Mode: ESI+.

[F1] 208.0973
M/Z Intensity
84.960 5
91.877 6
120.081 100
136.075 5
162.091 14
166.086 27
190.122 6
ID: Tentatively N-acetylphenylalanine, CC(=O)NC(Cc1ccccc1)C(=O)O (C11H13NO3, [M+H]+). Class: Carboxylic acids and derivatives. Confidence 0.61. Retention time: 45.3 min.
Assigned peaks: 120.081 = C8H10N+ (loss of C3H4O3) | 136.075 = C8H10NO+ (loss of C3H4O2) | 162.091 = C10H12NO+ (loss of CH2O2) | 166.086 = C9H12NO2+ (loss of C2H2O)
Structure candidates for C11H13NO3 [M+H]+, most likely first: N-acetylphenylalanine, CC(=O)NC(Cc1ccccc1)C(=O)O, p=0.61 | none of these, p=0.39

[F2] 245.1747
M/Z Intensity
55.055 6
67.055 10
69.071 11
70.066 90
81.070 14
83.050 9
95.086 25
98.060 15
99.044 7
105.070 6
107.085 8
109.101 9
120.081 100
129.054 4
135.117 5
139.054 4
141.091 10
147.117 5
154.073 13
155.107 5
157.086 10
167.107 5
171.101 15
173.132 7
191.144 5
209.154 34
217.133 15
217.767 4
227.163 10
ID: Precursor loses H2O to 227.163, 2 H2O to 209.154. Fragments with one fitting formula: 120.081 C8H10N+, 109.101 C8H13+, 95.086 C7H11+, 81.070 C6H9+, 70.066 C4H8N+, 69.071 C5H9+, 67.055 C5H7+, 55.055 C4H7+. Commonly read as 120.081 (phenylalanine immonium), 70.066 (proline immonium), though other structures fit. No formula scored well. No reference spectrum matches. Retention time: 45.3 min.

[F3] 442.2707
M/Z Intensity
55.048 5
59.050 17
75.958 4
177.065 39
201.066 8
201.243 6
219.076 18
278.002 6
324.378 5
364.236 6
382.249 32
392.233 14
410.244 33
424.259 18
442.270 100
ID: Ion formula probably C25H36N3O4+. This spectrum alone may not be enough to confirm it. Confidence 0.58. Retention time: 45.3 min.
Assigned peaks: 59.050 = C3H7O+ | 177.065 = C9H9N2O2+ | 201.066 = C11H9N2O2+ | 219.076 = C11H11N2O3+ | 364.236 = C23H30N3O+ (loss of C2H6O3) | 382.249 = C23H32N3O2+ (loss of C2H4O2) | 392.233 = C24H30N3O2+ (loss of CH6O2) | 410.244 = C24H32N3O3+ (loss of CH4O) | 424.259 = C25H34N3O3+ (loss of H2O) | 442.270 = C25H36N3O4+ (precursor)

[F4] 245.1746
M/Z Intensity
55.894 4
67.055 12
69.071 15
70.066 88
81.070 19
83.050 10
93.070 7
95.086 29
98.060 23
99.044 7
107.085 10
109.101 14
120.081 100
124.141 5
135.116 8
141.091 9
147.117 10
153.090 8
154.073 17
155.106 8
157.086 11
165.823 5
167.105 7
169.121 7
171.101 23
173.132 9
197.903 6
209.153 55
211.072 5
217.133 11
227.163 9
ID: Precursor loses 2 H2O to 209.153. Fragments with one fitting formula: 120.081 C8H10N+, 109.101 C8H13+, 95.086 C7H11+, 81.070 C6H9+, 70.066 C4H8N+, 69.071 C5H9+, 67.055 C5H7+. Commonly read as 120.081 (phenylalanine immonium), 70.066 (proline immonium), though other structures fit. No formula scored well. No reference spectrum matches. Retention time: 45.3 min.

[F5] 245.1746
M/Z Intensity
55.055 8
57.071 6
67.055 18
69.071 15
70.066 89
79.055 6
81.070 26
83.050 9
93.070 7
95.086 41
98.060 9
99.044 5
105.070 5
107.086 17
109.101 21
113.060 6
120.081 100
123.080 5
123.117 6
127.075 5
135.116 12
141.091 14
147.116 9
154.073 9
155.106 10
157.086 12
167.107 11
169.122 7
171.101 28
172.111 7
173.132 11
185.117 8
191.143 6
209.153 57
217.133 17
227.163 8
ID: Precursor loses 2 H2O to 209.153. Fragments with one fitting formula: 123.117 C9H15+, 120.081 C8H10N+, 109.101 C8H13+, 95.086 C7H11+, 81.070 C6H9+, 70.066 C4H8N+, 69.071 C5H9+, 67.055 C5H7+, 57.071 C4H9+, 55.055 C4H7+. Commonly read as 120.081 (phenylalanine immonium), 70.066 (proline immonium), though other structures fit. No formula scored well. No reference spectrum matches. Retention time: 45.3 min.

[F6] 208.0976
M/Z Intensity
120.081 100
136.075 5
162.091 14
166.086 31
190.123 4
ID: Tentatively N-acetylphenylalanine, CC(=O)NC(Cc1ccccc1)C(=O)O (C11H13NO3, [M+H]+). Confidence 0.61. Retention time: 45.4 min.
Assigned peaks: 120.081 = C8H10N+ (loss of C3H4O3) | 136.075 = C8H10NO+ (loss of C3H4O2) | 162.091 = C10H12NO+ (loss of CH2O2) | 166.086 = C9H12NO2+ (loss of C2H2O)
Structure candidates for C11H13NO3 [M+H]+, most likely first: N-acetylphenylalanine, CC(=O)NC(Cc1ccccc1)C(=O)O, p=0.61 | none of these, p=0.39

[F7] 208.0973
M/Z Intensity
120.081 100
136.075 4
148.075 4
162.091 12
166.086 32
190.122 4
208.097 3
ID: Tentatively N-acetylphenylalanine, CC(=O)NC(Cc1ccccc1)C(=O)O (C11H13NO3, [M+H]+). Confidence 0.61. Retention time: 45.3 min.
Assigned peaks: 120.081 = C8H10N+ (loss of C3H4O3) | 136.075 = C8H10NO+ (loss of C3H4O2) | 162.091 = C10H12NO+ (loss of CH2O2) | 166.086 = C9H12NO2+ (loss of C2H2O) | 208.097 = C11H14NO3+ (precursor)
Structure candidates for C11H13NO3 [M+H]+, most likely first: N-acetylphenylalanine, CC(=O)NC(Cc1ccccc1)C(=O)O, p=0.61 | none of these, p=0.39

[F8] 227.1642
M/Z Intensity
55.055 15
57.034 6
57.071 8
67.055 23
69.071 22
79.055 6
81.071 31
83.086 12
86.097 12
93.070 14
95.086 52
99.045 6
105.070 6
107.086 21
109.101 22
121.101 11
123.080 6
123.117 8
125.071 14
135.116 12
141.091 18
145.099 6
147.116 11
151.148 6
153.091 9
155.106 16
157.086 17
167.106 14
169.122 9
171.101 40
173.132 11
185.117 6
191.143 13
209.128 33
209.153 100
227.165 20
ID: Precursor loses H2O to 209.153, 2 H2O to 191.143, 3 H2O to 173.132, C4H8 to 171.101. Fragments with one fitting formula: 151.148 C11H19+, 135.116 C10H15+, 123.117 C9H15+, 121.101 C9H13+, 109.101 C8H13+, 107.086 C8H11+, 95.086 C7H11+, 93.070 C7H9+, 83.086 C6H11+, 81.071 C6H9+, 79.055 C6H7+, 69.071 C5H9+, 67.055 C5H7+, 57.071 C4H9+, 57.034 C3H5O+, 55.055 C4H7+. No formula scored well. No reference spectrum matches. Retention time: 45.3 min.

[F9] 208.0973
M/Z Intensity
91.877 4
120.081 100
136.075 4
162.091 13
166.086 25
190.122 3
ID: Tentatively N-acetylphenylalanine, CC(=O)NC(Cc1ccccc1)C(=O)O (C11H13NO3, [M+H]+). Class: Carboxylic acids and derivatives. Confidence 0.61. Retention time: 45.3 min.
Assigned peaks: 120.081 = C8H10N+ (loss of C3H4O3) | 136.075 = C8H10NO+ (loss of C3H4O2) | 162.091 = C10H12NO+ (loss of CH2O2) | 166.086 = C9H12NO2+ (loss of C2H2O)
Structure candidates for C11H13NO3 [M+H]+, most likely first: N-acetylphenylalanine, CC(=O)NC(Cc1ccccc1)C(=O)O, p=0.61 | none of these, p=0.39

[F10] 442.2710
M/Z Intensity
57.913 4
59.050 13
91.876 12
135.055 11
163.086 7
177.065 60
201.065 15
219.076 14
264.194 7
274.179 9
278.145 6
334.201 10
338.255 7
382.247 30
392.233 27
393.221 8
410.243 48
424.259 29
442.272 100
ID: Precursor loses H2O to 424.259, CH4O to 410.243, C2H4O2 to 382.247. Formula candidates: C25H36N3O4+ 0.61. If right, neutral C25H35N3O4, [M+H]+. Assuming C25H36N3O4+: assigned ions: 424.259 C25H34N3O3+, 410.243 C24H32N3O3+, 392.233 C24H30N3O2+, 382.247 C23H32N3O2+, 334.201 C19H28NO4+, 274.179 C17H24NO2+, 264.194 C16H26NO2+, 219.076 C11H11N2O3+, 201.065 C11H9N2O2+, 177.065 C9H9N2O2+, 163.086 C9H11N2O+, 135.055 C7H7N2O+, 59.050 C3H7O+. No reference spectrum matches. Retention time: 45.4 min.

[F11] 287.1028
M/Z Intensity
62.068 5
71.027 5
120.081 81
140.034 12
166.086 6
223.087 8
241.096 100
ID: Tentatively O=C(NC(Cc1ccccc1)C(=O)O)c1ncccc1O (C15H14N2O4, [M+H]+). Confidence 0.69. Retention time: 45.4 min.
Assigned peaks: 120.081 = C8H10N+ | 140.034 = C6H6NO3+ | 166.086 = C9H12NO2+ | 223.087 = C14H11N2O+ (loss of CH2O2 + H2O) | 241.096 = C14H13N2O2+ (loss of CH2O2)
Structure candidates for C15H14N2O4 [M+H]+, most likely first: O=C(NC(Cc1ccccc1)C(=O)O)c1ncccc1O, p=0.69 | none of these, p=0.31

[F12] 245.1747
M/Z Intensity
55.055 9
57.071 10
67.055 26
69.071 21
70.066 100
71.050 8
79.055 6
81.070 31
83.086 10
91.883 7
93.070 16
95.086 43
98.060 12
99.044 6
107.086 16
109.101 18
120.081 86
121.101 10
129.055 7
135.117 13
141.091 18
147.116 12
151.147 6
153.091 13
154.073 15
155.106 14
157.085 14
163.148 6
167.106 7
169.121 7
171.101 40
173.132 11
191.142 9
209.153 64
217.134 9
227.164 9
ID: Precursor loses 2 H2O to 209.153. Fragments with one fitting formula: 120.081 C8H10N+, 109.101 C8H13+, 95.086 C7H11+, 83.086 C6H11+, 81.070 C6H9+, 71.050 C4H7O+, 70.066 C4H8N+, 69.071 C5H9+, 67.055 C5H7+, 57.071 C4H9+, 55.055 C4H7+. Commonly read as 120.081 (phenylalanine immonium), 70.066 (proline immonium), though other structures fit. No formula scored well. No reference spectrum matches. Retention time: 45.4 min.

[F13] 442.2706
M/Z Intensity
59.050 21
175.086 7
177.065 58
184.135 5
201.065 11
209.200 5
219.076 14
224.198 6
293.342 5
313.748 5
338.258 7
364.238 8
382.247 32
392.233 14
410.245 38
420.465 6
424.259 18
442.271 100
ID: Precursor loses H2O to 424.259, CH4O to 410.245, C2H4O2 to 382.247. Formula candidates: C25H36N3O4+ 0.76. If right, neutral C25H35N3O4, [M+H]+. Assuming C25H36N3O4+: assigned ions: 424.259 C25H34N3O3+, 410.245 C24H32N3O3+, 392.233 C24H30N3O2+, 382.247 C23H32N3O2+, 364.238 C23H30N3O+, 338.258 C22H32N3+, 219.076 C11H11N2O3+, 209.200 C13H25N2+, 201.065 C11H9N2O2+, 177.065 C9H9N2O2+, 175.086 C10H11N2O+, 59.050 C3H7O+. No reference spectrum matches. Retention time: 45.3 min.

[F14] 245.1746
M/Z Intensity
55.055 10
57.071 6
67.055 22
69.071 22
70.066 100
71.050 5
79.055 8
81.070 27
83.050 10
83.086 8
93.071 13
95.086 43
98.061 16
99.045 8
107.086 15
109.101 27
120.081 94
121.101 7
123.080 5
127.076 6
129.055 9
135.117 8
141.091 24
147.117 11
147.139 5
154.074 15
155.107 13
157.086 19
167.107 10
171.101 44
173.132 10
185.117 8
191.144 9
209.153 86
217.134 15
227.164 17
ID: Precursor loses H2O to 227.164, 2 H2O to 209.153. Fragments with one fitting formula: 120.081 C8H10N+, 109.101 C8H13+, 99.045 C5H7O2+, 95.086 C7H11+, 83.086 C6H11+, 83.050 C5H7O+, 81.070 C6H9+, 70.066 C4H8N+, 69.071 C5H9+, 67.055 C5H7+, 57.071 C4H9+, 55.055 C4H7+. Commonly read as 120.081 (phenylalanine immonium), 70.066 (proline immonium), though other structures fit. No formula scored well. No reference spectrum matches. Retention time: 45.3 min.

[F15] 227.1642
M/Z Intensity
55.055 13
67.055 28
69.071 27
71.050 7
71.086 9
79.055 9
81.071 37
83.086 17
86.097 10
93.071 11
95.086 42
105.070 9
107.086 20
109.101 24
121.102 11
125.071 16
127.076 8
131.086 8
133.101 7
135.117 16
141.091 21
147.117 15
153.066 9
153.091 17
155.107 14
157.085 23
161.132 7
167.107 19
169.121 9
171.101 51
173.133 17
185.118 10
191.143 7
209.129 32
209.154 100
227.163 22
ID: Precursor loses H2O to 209.154, C3H6 to 185.118, 3 H2O to 173.133, C4H8 to 171.101. Fragments with one fitting formula: 161.132 C12H17+, 135.117 C10H15+, 121.102 C9H13+, 109.101 C8H13+, 107.086 C8H11+, 95.086 C7H11+, 93.071 C7H9+, 83.086 C6H11+, 81.071 C6H9+, 79.055 C6H7+, 71.086 C5H11+, 71.050 C4H7O+, 69.071 C5H9+, 67.055 C5H7+, 55.055 C4H7+. No formula scored well. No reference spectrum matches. Retention time: 45.3 min.

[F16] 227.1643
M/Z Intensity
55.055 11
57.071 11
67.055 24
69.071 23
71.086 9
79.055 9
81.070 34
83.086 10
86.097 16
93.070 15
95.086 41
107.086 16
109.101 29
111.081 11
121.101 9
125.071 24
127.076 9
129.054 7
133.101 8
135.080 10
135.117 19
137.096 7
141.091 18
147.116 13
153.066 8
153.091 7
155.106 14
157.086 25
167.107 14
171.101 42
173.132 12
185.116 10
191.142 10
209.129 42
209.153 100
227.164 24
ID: Precursor loses H2O to 209.153, 2 H2O to 191.142, 3 H2O to 173.132, C4H8 to 171.101. Fragments with one fitting formula: 135.117 C10H15+, 121.101 C9H13+, 109.101 C8H13+, 107.086 C8H11+, 95.086 C7H11+, 93.070 C7H9+, 83.086 C6H11+, 81.070 C6H9+, 79.055 C6H7+, 71.086 C5H11+, 69.071 C5H9+, 67.055 C5H7+, 57.071 C4H9+, 55.055 C4H7+. No formula scored well. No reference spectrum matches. Retention time: 45.3 min.

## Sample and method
Source: Streptomyces coelicolor
Mass spectrometer: Diones UltiMate 3000
Preparation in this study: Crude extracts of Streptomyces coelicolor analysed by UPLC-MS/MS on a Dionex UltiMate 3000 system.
Study: Streptomyces data August 2019
Keywords: Streptomyces
